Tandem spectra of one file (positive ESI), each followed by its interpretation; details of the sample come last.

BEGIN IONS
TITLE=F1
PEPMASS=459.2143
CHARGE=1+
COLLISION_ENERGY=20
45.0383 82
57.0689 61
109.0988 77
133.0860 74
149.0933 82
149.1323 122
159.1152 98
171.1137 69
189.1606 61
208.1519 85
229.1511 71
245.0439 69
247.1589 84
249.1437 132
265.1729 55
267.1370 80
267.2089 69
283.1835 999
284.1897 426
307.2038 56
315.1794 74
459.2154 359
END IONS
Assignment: Precursor loses C6H8O6 to 283.1835. Low-mass fragments fit 149.1323 C11H17+, 57.0689 C4H9+. No confident formula. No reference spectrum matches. Eluted at 10.0 min.

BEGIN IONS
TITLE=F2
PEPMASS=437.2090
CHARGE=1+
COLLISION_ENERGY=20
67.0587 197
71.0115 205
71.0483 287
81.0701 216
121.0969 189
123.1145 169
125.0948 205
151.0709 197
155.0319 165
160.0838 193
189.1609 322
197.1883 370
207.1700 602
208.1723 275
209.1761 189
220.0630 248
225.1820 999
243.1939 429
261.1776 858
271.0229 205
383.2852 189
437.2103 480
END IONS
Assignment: Precursor loses C6H8O6 to 261.1776. Low-mass fragments fit 81.0701 C6H9+, 71.0115 C3H3O2+. Formula candidates: C18H33N2O10+, score 0.17. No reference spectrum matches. The spectrum may be mixed. Eluted at 10.0 min.

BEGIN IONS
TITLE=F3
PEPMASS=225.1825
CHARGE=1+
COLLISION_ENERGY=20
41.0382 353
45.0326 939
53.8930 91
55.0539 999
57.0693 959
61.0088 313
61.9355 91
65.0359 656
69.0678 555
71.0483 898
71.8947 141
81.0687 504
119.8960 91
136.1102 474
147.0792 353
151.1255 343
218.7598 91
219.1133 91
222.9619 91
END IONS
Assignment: Ion formula probably C14H25O2+. This scan alone may not settle the call. Eluted at 10.0 min.
Annotated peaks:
- 41.0382 C3H5+ (C11H20O2 lost)
- 45.0326 C2H5O+ (C12H20O lost)
- 55.0539 C4H7+ (C10H18O2 lost)
- 57.0693 C4H9+ (C10H16O2 lost)
- 69.0678 C5H9+ (C9H16O2 lost)
- 71.0483 C4H7O+ (C10H18O lost)
- 81.0687 C6H9+ (C8H16O2 lost)

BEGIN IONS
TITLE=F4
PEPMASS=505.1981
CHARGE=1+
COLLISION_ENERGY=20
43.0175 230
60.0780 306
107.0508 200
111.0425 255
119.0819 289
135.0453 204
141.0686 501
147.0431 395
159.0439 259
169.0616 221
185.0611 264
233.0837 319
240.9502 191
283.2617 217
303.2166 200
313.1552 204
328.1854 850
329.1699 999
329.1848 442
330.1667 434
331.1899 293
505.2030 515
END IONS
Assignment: Ion formula probably C24H34NaO10+. This ion alone may not settle the call. Eluted at 10.1 min.
Annotated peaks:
- 43.0175 C2H3O+
- 147.0431 C9H7O2+
- 159.0439 C10H7O2+
- 169.0616 C10H10NaO+
- 303.2166 C16H31O5+
- 329.1699 C18H26NaO4+ (C6H8O6 lost)
- 505.2030 C24H34NaO10+ precursor

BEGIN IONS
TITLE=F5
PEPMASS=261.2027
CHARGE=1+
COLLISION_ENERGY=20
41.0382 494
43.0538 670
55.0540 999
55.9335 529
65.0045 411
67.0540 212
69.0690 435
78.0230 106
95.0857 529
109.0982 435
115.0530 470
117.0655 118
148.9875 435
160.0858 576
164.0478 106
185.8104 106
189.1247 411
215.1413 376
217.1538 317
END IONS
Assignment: Low-mass fragments fit 69.0690 C5H9+, 55.0540 C4H7+, 43.0538 C3H7+, 41.0382 C3H5+. Formula candidates: C15H25N4+, score 0.12. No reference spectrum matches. The spectrum may be mixed. Eluted at 10.1 min.

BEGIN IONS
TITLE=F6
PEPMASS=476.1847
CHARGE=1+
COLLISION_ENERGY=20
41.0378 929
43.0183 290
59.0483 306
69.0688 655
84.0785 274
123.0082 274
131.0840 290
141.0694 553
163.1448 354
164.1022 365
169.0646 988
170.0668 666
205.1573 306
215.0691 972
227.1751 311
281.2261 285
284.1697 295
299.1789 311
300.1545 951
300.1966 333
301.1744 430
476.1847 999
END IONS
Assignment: Precursor loses C6H8O6 to 300.1545. Low-mass fragments fit 84.0785 C5H10N+, 69.0688 C5H9+, 59.0483 C3H7O+, 43.0183 C2H3O+, 41.0378 C3H5+. Formula candidates: C22H31NNaO9+, score 0.13. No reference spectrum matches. Eluted at 10.1 min.

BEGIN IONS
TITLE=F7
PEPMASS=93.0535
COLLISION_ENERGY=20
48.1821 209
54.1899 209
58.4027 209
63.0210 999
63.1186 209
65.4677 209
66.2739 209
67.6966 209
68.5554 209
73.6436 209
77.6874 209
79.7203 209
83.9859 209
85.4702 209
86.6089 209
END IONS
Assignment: Ion formula probably C3H9O3+. This scan alone may not settle the call. Some main peaks are unassigned, so the spectrum may be mixed. Eluted at 10.1 min.

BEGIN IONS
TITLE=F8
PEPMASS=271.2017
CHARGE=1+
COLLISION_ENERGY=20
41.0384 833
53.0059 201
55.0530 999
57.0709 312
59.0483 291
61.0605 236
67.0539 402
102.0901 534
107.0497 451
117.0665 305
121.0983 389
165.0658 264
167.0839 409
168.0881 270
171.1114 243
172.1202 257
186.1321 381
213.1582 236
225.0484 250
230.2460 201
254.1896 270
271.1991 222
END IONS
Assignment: Low-mass fragments fit 59.0483 C3H7O+, 57.0709 C4H9+, 55.0530 C4H7+, 41.0384 C3H5+. Formula candidates: C14H27N2O3+, score 0.15. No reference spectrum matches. Eluted at 10.1 min.

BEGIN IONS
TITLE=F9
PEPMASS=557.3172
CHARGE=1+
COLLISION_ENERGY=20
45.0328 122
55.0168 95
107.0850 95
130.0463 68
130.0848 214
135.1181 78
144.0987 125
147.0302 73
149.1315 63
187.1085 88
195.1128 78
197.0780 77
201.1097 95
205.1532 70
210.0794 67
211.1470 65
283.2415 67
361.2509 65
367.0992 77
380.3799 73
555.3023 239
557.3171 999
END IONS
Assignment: Low-mass fragments fit 55.0168 C3H3O+, 45.0328 C2H5O+. No confident formula. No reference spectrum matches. Eluted at 10.1 min.

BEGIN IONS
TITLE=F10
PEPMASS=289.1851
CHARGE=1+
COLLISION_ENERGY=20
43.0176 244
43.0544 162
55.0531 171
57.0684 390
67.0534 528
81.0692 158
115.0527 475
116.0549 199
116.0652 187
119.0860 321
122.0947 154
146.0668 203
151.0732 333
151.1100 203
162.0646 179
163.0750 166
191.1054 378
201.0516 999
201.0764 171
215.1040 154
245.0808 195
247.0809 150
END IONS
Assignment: Low-mass fragments fit 57.0684 C4H9+, 55.0531 C4H7+, 43.0544 C3H7+, 43.0176 C2H3O+. No confident formula. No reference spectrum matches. Eluted at 10.1 min.

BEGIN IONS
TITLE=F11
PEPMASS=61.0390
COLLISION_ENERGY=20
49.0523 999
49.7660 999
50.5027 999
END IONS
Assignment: Ion formula probably CH5N2O+. This scan alone may not settle the call. Some main peaks are unassigned, so the spectrum may be mixed. Eluted at 10.1 min.

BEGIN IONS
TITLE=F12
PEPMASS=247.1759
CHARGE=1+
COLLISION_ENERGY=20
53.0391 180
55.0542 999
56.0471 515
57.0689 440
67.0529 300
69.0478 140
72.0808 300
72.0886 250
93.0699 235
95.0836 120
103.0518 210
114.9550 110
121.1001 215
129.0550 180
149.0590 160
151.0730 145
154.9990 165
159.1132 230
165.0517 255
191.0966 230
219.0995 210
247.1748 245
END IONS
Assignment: Low-mass fragments fit 72.0808 C4H10N+, 57.0689 C4H9+, 55.0542 C4H7+, 53.0391 C4H5+. No confident formula. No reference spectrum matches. Eluted at 10.1 min.

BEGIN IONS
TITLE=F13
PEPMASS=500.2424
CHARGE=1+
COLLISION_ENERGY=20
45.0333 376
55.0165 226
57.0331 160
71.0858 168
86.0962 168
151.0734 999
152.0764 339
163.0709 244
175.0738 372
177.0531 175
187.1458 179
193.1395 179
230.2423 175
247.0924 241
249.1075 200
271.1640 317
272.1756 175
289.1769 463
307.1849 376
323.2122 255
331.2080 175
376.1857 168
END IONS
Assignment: Ion formula probably C24H38NO10+. This scan alone may not settle the call. Eluted at 10.1 min.
Annotated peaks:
- 45.0333 C2H5O+
- 55.0165 C3H3O+
- 57.0331 C3H5O+
- 71.0858 C5H11+
- 151.0734 C9H11O2+
- 175.0738 C11H11O2+
- 177.0531 C10H9O3+
- 187.1458 C14H19+
- 247.0924 C14H15O4+
- 289.1769 C18H25O3+
- 331.2080 C17H31O6+ (C7H7NO4 lost)

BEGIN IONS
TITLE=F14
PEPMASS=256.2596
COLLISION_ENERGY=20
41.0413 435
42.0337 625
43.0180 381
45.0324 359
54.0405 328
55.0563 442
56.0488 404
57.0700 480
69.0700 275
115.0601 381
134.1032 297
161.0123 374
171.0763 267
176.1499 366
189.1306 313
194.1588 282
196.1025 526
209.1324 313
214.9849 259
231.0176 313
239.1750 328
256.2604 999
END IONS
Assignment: Composition C16H34NO+; not identified further. This scan alone may not settle the call. Some main peaks are unassigned, so the spectrum may be mixed. Eluted at 10.1 min.

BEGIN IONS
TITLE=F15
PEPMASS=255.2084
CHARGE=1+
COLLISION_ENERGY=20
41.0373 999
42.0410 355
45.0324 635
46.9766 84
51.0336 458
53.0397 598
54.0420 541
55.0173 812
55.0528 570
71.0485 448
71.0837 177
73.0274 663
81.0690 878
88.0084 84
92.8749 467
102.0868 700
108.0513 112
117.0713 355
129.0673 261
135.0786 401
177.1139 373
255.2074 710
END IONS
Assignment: Low-mass fragments fit 73.0274 C3H5O2+, 71.0837 C5H11+, 55.0528 C4H7+, 55.0173 C3H3O+, 53.0397 C4H5+, 45.0324 C2H5O+, 41.0373 C3H5+. No confident formula. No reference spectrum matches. Eluted at 10.1 min.

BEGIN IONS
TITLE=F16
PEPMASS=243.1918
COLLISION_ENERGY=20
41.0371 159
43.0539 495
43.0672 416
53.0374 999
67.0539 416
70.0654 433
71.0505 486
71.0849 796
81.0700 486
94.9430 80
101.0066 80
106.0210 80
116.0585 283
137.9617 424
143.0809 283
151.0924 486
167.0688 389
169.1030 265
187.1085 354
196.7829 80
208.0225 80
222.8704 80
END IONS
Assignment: Low-mass fragments fit 81.0700 C6H9+, 70.0654 C4H8N+, 43.0539 C3H7+, 41.0371 C3H5+. No confident formula. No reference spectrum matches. Eluted at 10.1 min.

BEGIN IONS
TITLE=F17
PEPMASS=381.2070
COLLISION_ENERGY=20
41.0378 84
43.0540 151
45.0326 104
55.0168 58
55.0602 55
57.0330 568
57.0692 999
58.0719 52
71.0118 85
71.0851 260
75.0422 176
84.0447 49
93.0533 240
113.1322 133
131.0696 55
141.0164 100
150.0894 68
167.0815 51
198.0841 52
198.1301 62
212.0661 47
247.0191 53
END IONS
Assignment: [M+H]+ of C21H30O6; best candidate, uncertain: CCCCCCCCCC(=CC1=C(C)C(=O)C(OC)=C(OC)C1=O)C(=O)O. The selected precursor is its M+2 isotope peak. Eluted at 10.1 min.

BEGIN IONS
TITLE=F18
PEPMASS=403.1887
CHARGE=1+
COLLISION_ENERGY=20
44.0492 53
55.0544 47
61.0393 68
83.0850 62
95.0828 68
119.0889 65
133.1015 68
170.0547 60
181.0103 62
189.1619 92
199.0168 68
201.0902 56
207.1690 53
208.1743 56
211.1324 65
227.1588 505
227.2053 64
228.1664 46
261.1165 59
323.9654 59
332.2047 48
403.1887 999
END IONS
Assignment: Precursor loses C6H8O6 to 227.1588. Low-mass fragments fit 83.0850 C6H11+, 55.0544 C4H7+, 44.0492 C2H6N+. No confident formula. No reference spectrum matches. Eluted at 10.1 min.

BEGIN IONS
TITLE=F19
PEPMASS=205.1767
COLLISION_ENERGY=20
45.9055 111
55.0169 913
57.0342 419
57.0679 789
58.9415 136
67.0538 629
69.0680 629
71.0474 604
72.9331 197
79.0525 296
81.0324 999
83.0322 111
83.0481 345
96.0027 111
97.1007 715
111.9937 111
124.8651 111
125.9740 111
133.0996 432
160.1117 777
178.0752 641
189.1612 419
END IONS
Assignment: Ion formula probably C11H25O3+. This scan alone may not settle the call. Eluted at 10.1 min.
Annotated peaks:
- 55.0169 C3H3O+ (C8H22O2 lost)
- 57.0342 C3H5O+ (C8H20O2 lost)
- 57.0679 C4H9+ (C7H16O3 lost)
- 67.0538 C5H7+ (C6H18O3 lost)
- 69.0680 C5H9+ (C6H16O3 lost)
- 71.0474 C4H7O+ (C7H18O2 lost)
- 79.0525 C6H7+ (C5H18O3 lost)
- 83.0481 C5H7O+ (C6H18O2 lost)
- 97.1007 C7H13+ (C4H12O3 lost)

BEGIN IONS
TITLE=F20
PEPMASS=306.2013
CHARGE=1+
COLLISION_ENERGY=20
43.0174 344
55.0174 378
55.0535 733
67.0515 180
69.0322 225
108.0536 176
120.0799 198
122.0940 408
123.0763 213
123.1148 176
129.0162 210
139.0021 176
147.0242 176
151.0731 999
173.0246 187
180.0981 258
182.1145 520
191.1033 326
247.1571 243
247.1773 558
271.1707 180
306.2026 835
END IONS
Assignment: Ion formula probably C18H28NO3+. This scan alone may not settle the call. Eluted at 10.1 min.
Annotated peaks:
- 43.0174 C2H3O+
- 55.0174 C3H3O+
- 55.0535 C4H7+
- 69.0322 C4H5O+
- 120.0799 C8H10N+ (C10H18O3 lost)
- 122.0940 C8H12N+ (C10H16O3 lost)
- 123.1148 C9H15+ (C9H13NO3 lost)
- 151.0731 C9H11O2+ (C9H17NO lost)
- 182.1145 C10H16NO2+ (C8H12O lost)
- 271.1707 C18H23O2+ (H2O + NH3 lost)
- 306.2026 C18H28NO3+ precursor

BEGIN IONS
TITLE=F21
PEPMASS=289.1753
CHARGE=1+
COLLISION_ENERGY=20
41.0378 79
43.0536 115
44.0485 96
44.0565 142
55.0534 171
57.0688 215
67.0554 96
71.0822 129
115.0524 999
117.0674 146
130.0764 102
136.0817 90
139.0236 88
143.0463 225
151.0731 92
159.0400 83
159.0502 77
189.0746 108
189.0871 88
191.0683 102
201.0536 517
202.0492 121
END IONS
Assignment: Ion formula probably C18H25O3+. This scan alone may not settle the call. Eluted at 10.2 min.
Annotated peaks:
- 41.0378 C3H5+
- 43.0536 C3H7+
- 55.0534 C4H7+
- 57.0688 C4H9+
- 67.0554 C5H7+
- 115.0524 C9H7+ (C9H18O3 lost)
- 117.0674 C9H9+ (C9H16O3 lost)
- 151.0731 C9H11O2+ (C9H14O lost)
- 191.0683 C11H11O3+ (C7H14 lost)

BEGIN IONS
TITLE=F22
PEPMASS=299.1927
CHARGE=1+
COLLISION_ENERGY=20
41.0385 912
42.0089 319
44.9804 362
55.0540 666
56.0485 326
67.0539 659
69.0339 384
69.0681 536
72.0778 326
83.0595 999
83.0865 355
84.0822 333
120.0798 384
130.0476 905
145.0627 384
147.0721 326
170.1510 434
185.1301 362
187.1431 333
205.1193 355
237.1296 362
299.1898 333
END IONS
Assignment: Ion formula probably C15H27N2O4+. This scan alone may not settle the call. Eluted at 10.2 min.
Annotated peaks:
- 41.0385 C3H5+
- 55.0540 C4H7+
- 56.0485 C3H6N+
- 67.0539 C5H7+
- 69.0339 C4H5O+
- 69.0681 C5H9+
- 83.0595 C4H7N2+
- 83.0865 C6H11+
- 84.0822 C5H10N+
- 120.0798 C8H10N+ (C7H17NO4 lost)
- 130.0476 C5H8NO3+ (C10H19NO lost)
- 145.0627 C10H9O+ (C5H18N2O3 lost)
- 185.1301 C14H17+ (CH10N2O4 lost)
- 187.1431 C9H19N2O2+ (C6H8O2 lost)

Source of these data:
Organism: Homo sapiens
Acquired on: Bruker TIMS tof MS
Material: urine
Extract: FASP filtrate
This injection: sample source: Urine; factor: Metabolite peak Area; chromatography: Reversed phase; Bruker Intensity Solo 1.8 C18-2 (2.1 × 100 mm 1.8 μm 90 Å)
Study: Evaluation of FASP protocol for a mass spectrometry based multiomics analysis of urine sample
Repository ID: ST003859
